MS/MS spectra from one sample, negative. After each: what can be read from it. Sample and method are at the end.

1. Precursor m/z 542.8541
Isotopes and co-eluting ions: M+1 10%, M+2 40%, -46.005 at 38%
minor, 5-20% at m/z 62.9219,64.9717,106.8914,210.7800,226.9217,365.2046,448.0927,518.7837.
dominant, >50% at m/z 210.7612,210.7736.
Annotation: Reads as inorganic or metal-containing ion. Retention 882 s. Collision energy 30.

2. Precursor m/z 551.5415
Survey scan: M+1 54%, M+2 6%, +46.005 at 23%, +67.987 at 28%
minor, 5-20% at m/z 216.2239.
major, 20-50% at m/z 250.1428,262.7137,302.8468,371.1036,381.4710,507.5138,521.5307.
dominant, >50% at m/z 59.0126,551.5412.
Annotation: The ion is C36H71O3-. Retention 885 s. Collision energy 30.

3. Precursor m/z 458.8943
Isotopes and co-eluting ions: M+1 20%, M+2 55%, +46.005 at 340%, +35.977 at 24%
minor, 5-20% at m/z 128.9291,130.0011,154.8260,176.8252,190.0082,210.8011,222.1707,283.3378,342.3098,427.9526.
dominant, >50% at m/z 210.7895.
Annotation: Reads as inorganic or metal-containing ion. Retention 883 s. Collision energy 30.

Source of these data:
Acquired on: Thermo Q Exactive HF-X Orbitrap
Method: reversed phase C30, polarity switching
Run type: pooled QC
Run details: chromatography: Reversed phase; Thermo Accucore C30 (150 x 2.1 mm, 2.6 µm); sample source: Plasma VLDL Fraction; material: Blood (plasma)
Dataset: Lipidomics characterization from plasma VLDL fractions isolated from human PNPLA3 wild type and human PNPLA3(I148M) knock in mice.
